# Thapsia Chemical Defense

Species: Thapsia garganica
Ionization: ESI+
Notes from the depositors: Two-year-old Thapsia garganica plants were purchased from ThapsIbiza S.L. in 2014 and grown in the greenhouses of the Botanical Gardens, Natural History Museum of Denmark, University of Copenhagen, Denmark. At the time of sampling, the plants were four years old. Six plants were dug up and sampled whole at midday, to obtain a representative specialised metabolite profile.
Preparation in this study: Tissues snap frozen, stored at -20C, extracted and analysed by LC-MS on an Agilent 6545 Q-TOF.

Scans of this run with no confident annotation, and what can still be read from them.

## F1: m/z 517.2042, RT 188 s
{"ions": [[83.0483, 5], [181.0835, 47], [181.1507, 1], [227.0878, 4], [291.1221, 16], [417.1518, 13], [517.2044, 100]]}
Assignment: C25H34NaO10+; most likely C25H34O10 as [M+Na]+. No structure assigned. Confidence 0.86.
Peaks: m/z 83.0483 C5H7O+; m/z 181.0835 C8H14NaO3+; m/z 227.0878 C9H16NaO5+; m/z 291.1221 C16H19O5+; m/z 517.2044 precursor
Candidates for C25H34O10 [M+Na]+, with the chance of each: CC=C(C)C(=O)OC(c1cc(OC)c2c(c1)OCO2)C(C)OC(=O)C(C)(O)C(C)OC(=O)CCC: 48%; CC=C(C)C(=O)OC(c1cc(OC)c2c(c1)OCO2)C(C)OC(=O)C(O)C(C)OC(=O)CC(C)C: 9%; COc1cc(C(OC(=O)C=C(C)C)C(C)OC(=O)C(O)C(C)OC(=O)CC(C)C)cc2c1OCO2: 3%; none of these: 40%

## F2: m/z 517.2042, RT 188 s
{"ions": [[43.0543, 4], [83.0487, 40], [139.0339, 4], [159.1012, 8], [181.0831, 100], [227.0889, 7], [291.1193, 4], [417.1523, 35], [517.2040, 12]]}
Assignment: C25H34NaO10+; most likely C25H34O10 as [M+Na]+. No structure assigned. Confidence 0.86.
Peaks: m/z 43.0543 C3H7+; m/z 83.0487 C5H7O+; m/z 159.1012 C8H15O3+; m/z 181.0831 C8H14NaO3+; m/z 227.0889 C9H16NaO5+; m/z 291.1193 C14H20NaO5+; m/z 517.2040 precursor
Candidates for C25H34O10 [M+Na]+, with the chance of each: CC=C(C)C(=O)OC(c1cc(OC)c2c(c1)OCO2)C(C)OC(=O)C(C)(O)C(C)OC(=O)CCC: 48%; CC=C(C)C(=O)OC(c1cc(OC)c2c(c1)OCO2)C(C)OC(=O)C(O)C(C)OC(=O)CC(C)C: 9%; COc1cc(C(OC(=O)C=C(C)C)C(C)OC(=O)C(O)C(C)OC(=O)CC(C)C)cc2c1OCO2: 3%; none of these: 40%

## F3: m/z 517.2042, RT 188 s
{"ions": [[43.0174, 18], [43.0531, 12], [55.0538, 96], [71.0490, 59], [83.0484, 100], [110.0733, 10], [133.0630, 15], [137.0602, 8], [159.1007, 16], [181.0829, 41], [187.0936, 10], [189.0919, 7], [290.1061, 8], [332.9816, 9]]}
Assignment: Tentatively CC=C(C)C(=O)OC(c1cc(OC)c2c(c1)OCO2)C(C)OC(=O)C(C)(O)C(C)OC(=O)CCC (C25H34O10, [M+Na]+). Confidence 0.56.
Peaks: m/z 43.0174 C2H3O+; m/z 43.0531 C3H7+; m/z 55.0538 C4H7+; m/z 71.0490 C4H7O+; m/z 83.0484 C5H7O+; m/z 133.0630 C7H10NaO+; m/z 137.0602 C8H9O2+; m/z 159.1007 C8H15O3+; m/z 181.0829 C8H14NaO3+; m/z 187.0936 C7H16NaO4+
Candidates for C25H34O10 [M+Na]+, with the chance of each: CC=C(C)C(=O)OC(c1cc(OC)c2c(c1)OCO2)C(C)OC(=O)C(C)(O)C(C)OC(=O)CCC: 56%; none of these: 44%

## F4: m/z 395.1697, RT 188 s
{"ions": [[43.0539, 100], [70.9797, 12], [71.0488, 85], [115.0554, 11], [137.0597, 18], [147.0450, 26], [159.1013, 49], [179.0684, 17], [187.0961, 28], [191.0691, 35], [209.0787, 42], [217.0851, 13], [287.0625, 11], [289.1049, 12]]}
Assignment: Best ion formula, uncertain: C20H27O8+. Confidence 0.51.
Peaks: m/z 43.0539 C3H7+; m/z 71.0488 C4H7O+; m/z 137.0597 C8H9O2+; m/z 159.1013 C8H15O3+; m/z 187.0961 C9H15O4+; m/z 191.0691 C11H11O3+; m/z 209.0787 C11H13O4+ (C9H14O4 lost); m/z 217.0851 C13H13O3+ (C7H14O5 lost); m/z 289.1049 C16H17O5+ (C4H10O3 lost)
Candidates for C20H28O9 [M+H-H2O]+, with the chance of each: CCCC(=O)OC(C)C(C)(O)C(=O)OC(C)C(O)c1cc(OC)c2c(c1)OCO2: 18%; none of these: 82%

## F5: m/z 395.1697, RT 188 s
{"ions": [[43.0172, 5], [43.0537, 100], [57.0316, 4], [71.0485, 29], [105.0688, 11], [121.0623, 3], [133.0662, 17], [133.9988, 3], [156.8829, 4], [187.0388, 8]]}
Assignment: C20H27O8+; most likely C20H26O8 as [M+H]+. No structure assigned. A better scan would help confirm this. Confidence 0.81.
Peaks: m/z 43.0172 C2H3O+; m/z 43.0537 C3H7+; m/z 71.0485 C4H7O+; m/z 105.0688 C8H9+; m/z 187.0388 C11H7O3+

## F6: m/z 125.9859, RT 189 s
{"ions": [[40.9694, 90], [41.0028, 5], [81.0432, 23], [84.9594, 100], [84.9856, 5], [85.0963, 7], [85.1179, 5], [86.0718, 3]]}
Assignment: Likely inorganic or metal-containing ion. A better scan would help confirm this. Confidence 0.77.

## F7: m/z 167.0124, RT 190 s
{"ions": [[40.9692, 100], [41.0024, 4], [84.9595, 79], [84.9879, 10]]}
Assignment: Likely inorganic or metal-containing ion. Confidence 0.80.

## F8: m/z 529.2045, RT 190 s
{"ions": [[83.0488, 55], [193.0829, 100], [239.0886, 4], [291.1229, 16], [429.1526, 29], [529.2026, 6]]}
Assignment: [M+Na]+ of C26H34O10, probably Neohelmanthicin A, CC=C(C)C(=O)OC(c1cc(OC)c2c(c1)OCO2)C(C)OC(=O)C(C)(O)C(C)OC(=O)C(C)=CC. Class: Benzodioxoles. Confidence 0.73.
Peaks: m/z 83.0488 C5H7O+ from *C(=O)C(C)=CC; m/z 193.0829 C9H14NaO3+; m/z 239.0886 C10H16NaO5+; m/z 291.1229 C16H19O5+ from *C(C)C(OC(=O)C(C)=CC)c1cc(OC)c2c(c1)OCO2; m/z 529.2026 precursor
Candidates for C26H34O10 [M+Na]+, with the chance of each: Neohelmanthicin A, CC=C(C)C(=O)OC(c1cc(OC)c2c(c1)OCO2)C(C)OC(=O)C(C)(O)C(C)OC(=O)C(C)=CC: 73%; CC=C(C)C(=O)OC(c1cc(OC)c2c(c1)OCO2)C(C)OC(=O)C(C)(OC(=O)C(C)=CC)C(C)O: 3%; none of these: 24%

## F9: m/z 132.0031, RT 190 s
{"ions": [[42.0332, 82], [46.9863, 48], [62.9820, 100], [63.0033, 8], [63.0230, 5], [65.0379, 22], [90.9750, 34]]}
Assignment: Likely inorganic or metal-containing ion. Confidence 0.80.

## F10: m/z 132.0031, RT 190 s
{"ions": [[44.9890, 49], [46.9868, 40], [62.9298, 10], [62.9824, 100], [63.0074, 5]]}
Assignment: Likely inorganic or metal-containing ion. Confidence 0.80.

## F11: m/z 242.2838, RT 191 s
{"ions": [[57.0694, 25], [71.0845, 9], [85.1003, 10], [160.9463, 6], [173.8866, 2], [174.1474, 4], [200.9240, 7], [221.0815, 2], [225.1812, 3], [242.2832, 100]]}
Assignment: The ion is C16H36N+. Class: Organonitrogen compounds. A better scan would help confirm this. Confidence 0.96.
Peaks: m/z 57.0694 C4H9+ (C12H27N lost); m/z 71.0845 C5H11+ (C11H25N lost); m/z 85.1003 C6H13+ (C10H23N lost); m/z 242.2832 precursor

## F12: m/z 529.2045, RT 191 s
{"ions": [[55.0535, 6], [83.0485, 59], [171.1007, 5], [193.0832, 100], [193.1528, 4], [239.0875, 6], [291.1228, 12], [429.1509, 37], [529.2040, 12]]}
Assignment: [M+Na]+ of C26H34O10, probably Neohelmanthicin A, CC=C(C)C(=O)OC(c1cc(OC)c2c(c1)OCO2)C(C)OC(=O)C(C)(O)C(C)OC(=O)C(C)=CC. Class: Benzodioxoles. Confidence 0.73.
Peaks: m/z 55.0535 C4H7+ from *C(C)=CC; m/z 83.0485 C5H7O+ from *C(=O)C(C)=CC; m/z 171.1007 C9H15O3+ from *C(C)(O)C(C)OC(=O)C(C)=CC; m/z 193.0832 C9H14NaO3+; m/z 239.0875 C10H16NaO5+; m/z 291.1228 C16H19O5+ from *C(C)C(OC(=O)C(C)=CC)c1cc(OC)c2c(c1)OCO2; m/z 529.2040 precursor
Candidates for C26H34O10 [M+Na]+, with the chance of each: Neohelmanthicin A, CC=C(C)C(=O)OC(c1cc(OC)c2c(c1)OCO2)C(C)OC(=O)C(C)(O)C(C)OC(=O)C(C)=CC: 73%; CC=C(C)C(=O)OC(c1cc(OC)c2c(c1)OCO2)C(C)OC(=O)C(C)(OC(=O)C(C)=CC)C(C)O: 3%; none of these: 24%

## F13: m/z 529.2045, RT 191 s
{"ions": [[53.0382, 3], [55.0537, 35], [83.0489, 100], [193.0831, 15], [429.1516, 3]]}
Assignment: Tentatively Neohelmanthicin A, CC=C(C)C(=O)OC(c1cc(OC)c2c(c1)OCO2)C(C)OC(=O)C(C)(O)C(C)OC(=O)C(C)=CC (C26H34O10, [M+Na]+). Confidence 0.59.
Peaks: m/z 55.0537 C4H7+; m/z 83.0489 C5H7O+; m/z 193.0831 C9H14NaO3+
Candidates for C26H34O10 [M+Na]+, with the chance of each: Neohelmanthicin A, CC=C(C)C(=O)OC(c1cc(OC)c2c(c1)OCO2)C(C)OC(=O)C(C)(O)C(C)OC(=O)C(C)=CC: 59%; none of these: 41%

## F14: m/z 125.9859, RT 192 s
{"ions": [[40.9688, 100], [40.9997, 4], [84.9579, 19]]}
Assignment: Likely inorganic or metal-containing ion. A better scan would help confirm this. Confidence 0.77.

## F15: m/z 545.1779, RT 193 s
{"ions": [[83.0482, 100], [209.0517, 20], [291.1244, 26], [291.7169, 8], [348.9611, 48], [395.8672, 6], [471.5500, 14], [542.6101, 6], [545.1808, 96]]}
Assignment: Best ion formula, uncertain: C26H34KO10+. This ion alone may not settle the call.

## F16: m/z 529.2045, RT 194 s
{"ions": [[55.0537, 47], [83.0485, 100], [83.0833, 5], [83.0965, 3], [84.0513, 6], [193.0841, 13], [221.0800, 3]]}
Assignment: Tentatively Neohelmanthicin A, CC=C(C)C(=O)OC(c1cc(OC)c2c(c1)OCO2)C(C)OC(=O)C(C)(O)C(C)OC(=O)C(C)=CC (C26H34O10, [M+Na]+). Confidence 0.59.
Peaks: m/z 55.0537 C4H7+; m/z 83.0485 C5H7O+
Candidates for C26H34O10 [M+Na]+, with the chance of each: Neohelmanthicin A, CC=C(C)C(=O)OC(c1cc(OC)c2c(c1)OCO2)C(C)OC(=O)C(C)(O)C(C)OC(=O)C(C)=CC: 59%; none of these: 41%

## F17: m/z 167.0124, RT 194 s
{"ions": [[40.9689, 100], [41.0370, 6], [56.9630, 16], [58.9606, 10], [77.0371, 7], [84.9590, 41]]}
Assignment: Likely inorganic or metal-containing ion. Confidence 0.80.

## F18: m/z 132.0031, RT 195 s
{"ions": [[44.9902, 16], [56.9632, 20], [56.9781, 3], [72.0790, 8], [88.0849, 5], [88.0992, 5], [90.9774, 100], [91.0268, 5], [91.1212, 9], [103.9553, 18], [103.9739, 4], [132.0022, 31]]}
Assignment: Likely salt cluster ion: C3H4NO2Na2+. A better scan would help confirm this. Confidence 0.92.

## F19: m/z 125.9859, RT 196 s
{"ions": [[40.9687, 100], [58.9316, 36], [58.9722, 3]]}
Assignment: Likely inorganic or metal-containing ion. A better scan would help confirm this. Confidence 0.70.

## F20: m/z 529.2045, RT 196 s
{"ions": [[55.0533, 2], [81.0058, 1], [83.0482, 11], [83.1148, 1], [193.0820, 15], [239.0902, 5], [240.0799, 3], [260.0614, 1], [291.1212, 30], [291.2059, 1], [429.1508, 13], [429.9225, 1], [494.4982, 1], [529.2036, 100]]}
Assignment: Tentatively Neohelmanthicin A, CC=C(C)C(=O)OC(c1cc(OC)c2c(c1)OCO2)C(C)OC(=O)C(C)(O)C(C)OC(=O)C(C)=CC (C26H34O10, [M+Na]+). Class: Benzodioxoles. Confidence 0.70.
Peaks: m/z 55.0533 C4H7+; m/z 83.0482 C5H7O+; m/z 193.0820 C9H14NaO3+; m/z 239.0902 C12H15O5+; m/z 529.2036 precursor
Candidates for C26H34O10 [M+Na]+, with the chance of each: Neohelmanthicin A, CC=C(C)C(=O)OC(c1cc(OC)c2c(c1)OCO2)C(C)OC(=O)C(C)(O)C(C)OC(=O)C(C)=CC: 70%; CC=C(C)C(=O)OC(c1cc(OC)c2c(c1)OCO2)C(C)OC(=O)C(C)(OC(=O)C(C)=CC)C(C)O: 3%; none of these: 27%

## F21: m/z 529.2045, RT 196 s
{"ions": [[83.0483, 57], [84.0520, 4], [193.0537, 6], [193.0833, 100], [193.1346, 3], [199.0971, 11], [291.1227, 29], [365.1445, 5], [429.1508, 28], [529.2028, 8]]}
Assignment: [M+Na]+ of C26H34O10, probably Neohelmanthicin A, CC=C(C)C(=O)OC(c1cc(OC)c2c(c1)OCO2)C(C)OC(=O)C(C)(O)C(C)OC(=O)C(C)=CC. Class: Benzodioxoles. Confidence 0.71.
Peaks: m/z 83.0483 C5H7O+ from *C(=O)C(C)=CC; m/z 193.0833 C9H14NaO3+; m/z 199.0971 C10H15O4+ from *C(=O)C(C)(O)C(C)OC(=O)C(C)=CC; m/z 291.1227 C16H19O5+ from *C(C)C(OC(=O)C(C)=CC)c1cc(OC)c2c(c1)OCO2; m/z 365.1445 C15H25O10+ (C11H9Na lost); m/z 529.2028 precursor
Candidates for C26H34O10 [M+Na]+, with the chance of each: Neohelmanthicin A, CC=C(C)C(=O)OC(c1cc(OC)c2c(c1)OCO2)C(C)OC(=O)C(C)(O)C(C)OC(=O)C(C)=CC: 71%; CC=C(C)C(=O)OC(c1cc(OC)c2c(c1)OCO2)C(C)OC(=O)C(C)(OC(=O)C(C)=CC)C(C)O: 3%; none of these: 26%

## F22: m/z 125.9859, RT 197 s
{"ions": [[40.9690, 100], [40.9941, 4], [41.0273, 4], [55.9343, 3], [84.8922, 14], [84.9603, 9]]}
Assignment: Likely inorganic or metal-containing ion. A better scan would help confirm this. Confidence 0.73.

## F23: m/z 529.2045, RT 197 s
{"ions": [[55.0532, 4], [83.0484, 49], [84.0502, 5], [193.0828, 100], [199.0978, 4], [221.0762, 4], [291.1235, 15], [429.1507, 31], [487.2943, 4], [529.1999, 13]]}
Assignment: [M+Na]+ of C26H34O10, probably Neohelmanthicin A, CC=C(C)C(=O)OC(c1cc(OC)c2c(c1)OCO2)C(C)OC(=O)C(C)(O)C(C)OC(=O)C(C)=CC. Class: Benzodioxoles. Confidence 0.72.
Peaks: m/z 83.0484 C5H7O+ from *C(=O)C(C)=CC; m/z 193.0828 C9H14NaO3+; m/z 291.1235 C16H19O5+ from *C(C)C(OC(=O)C(C)=CC)c1cc(OC)c2c(c1)OCO2; m/z 529.1999 precursor
Candidates for C26H34O10 [M+Na]+, with the chance of each: Neohelmanthicin A, CC=C(C)C(=O)OC(c1cc(OC)c2c(c1)OCO2)C(C)OC(=O)C(C)(O)C(C)OC(=O)C(C)=CC: 72%; CC=C(C)C(=O)OC(c1cc(OC)c2c(c1)OCO2)C(C)OC(=O)C(C)(OC(=O)C(C)=CC)C(C)O: 3%; none of these: 25%

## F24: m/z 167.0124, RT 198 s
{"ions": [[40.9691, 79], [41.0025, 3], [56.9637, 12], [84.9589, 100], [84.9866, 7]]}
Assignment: Likely inorganic or metal-containing ion. Confidence 0.80.

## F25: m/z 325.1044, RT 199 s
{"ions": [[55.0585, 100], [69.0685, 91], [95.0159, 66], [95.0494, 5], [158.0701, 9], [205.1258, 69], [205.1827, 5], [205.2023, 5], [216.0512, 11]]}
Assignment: Best ion formula, uncertain: C17H18NaO5+. A better scan would help confirm this. Some main peaks are unassigned, so the spectrum may be mixed.

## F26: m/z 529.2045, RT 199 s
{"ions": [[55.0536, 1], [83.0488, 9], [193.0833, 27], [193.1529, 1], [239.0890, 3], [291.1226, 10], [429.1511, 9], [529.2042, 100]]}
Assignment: [M+Na]+ of C26H34O10, probably Neohelmanthicin A, CC=C(C)C(=O)OC(c1cc(OC)c2c(c1)OCO2)C(C)OC(=O)C(C)(O)C(C)OC(=O)C(C)=CC. Class: Benzodioxoles. Confidence 0.73.
Peaks: m/z 55.0536 C4H7+ from *C(C)=CC; m/z 83.0488 C5H7O+ from *C(=O)C(C)=CC; m/z 193.0833 C9H14NaO3+; m/z 291.1226 C16H19O5+ from *C(C)C(OC(=O)C(C)=CC)c1cc(OC)c2c(c1)OCO2; m/z 529.2042 precursor
Candidates for C26H34O10 [M+Na]+, with the chance of each: Neohelmanthicin A, CC=C(C)C(=O)OC(c1cc(OC)c2c(c1)OCO2)C(C)OC(=O)C(C)(O)C(C)OC(=O)C(C)=CC: 73%; CC=C(C)C(=O)OC(c1cc(OC)c2c(c1)OCO2)C(C)OC(=O)C(C)(OC(=O)C(C)=CC)C(C)O: 3%; none of these: 24%

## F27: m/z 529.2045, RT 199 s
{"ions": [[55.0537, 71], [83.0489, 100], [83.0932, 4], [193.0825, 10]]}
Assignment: Tentatively Neohelmanthicin A, CC=C(C)C(=O)OC(c1cc(OC)c2c(c1)OCO2)C(C)OC(=O)C(C)(O)C(C)OC(=O)C(C)=CC (C26H34O10, [M+Na]+). Confidence 0.60.
Peaks: m/z 55.0537 C4H7+; m/z 83.0489 C5H7O+; m/z 193.0825 C9H14NaO3+
Candidates for C26H34O10 [M+Na]+, with the chance of each: Neohelmanthicin A, CC=C(C)C(=O)OC(c1cc(OC)c2c(c1)OCO2)C(C)OC(=O)C(C)(O)C(C)OC(=O)C(C)=CC: 60%; none of these: 40%

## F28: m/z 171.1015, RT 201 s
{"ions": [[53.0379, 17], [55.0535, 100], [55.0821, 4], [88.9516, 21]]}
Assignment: C9H15O3+; most likely C9H14O3 as [M+H]+. No structure assigned. Confidence 0.84.
Peaks: m/z 53.0379 C4H5+ (C5H10O3 lost); m/z 55.0535 C4H7+ (C5H8O3 lost)
Candidates for C9H16O4 [M+H-H2O]+, with the chance of each: Azelaic acid, O=C(O)CCCCCCCC(=O)O: 14%; none of these: 86%

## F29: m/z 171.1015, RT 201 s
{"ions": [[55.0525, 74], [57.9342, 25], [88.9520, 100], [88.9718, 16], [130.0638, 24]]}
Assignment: The ion is C9H15O3+. A better scan would help confirm this. Some main peaks are unassigned, so the spectrum may be mixed.
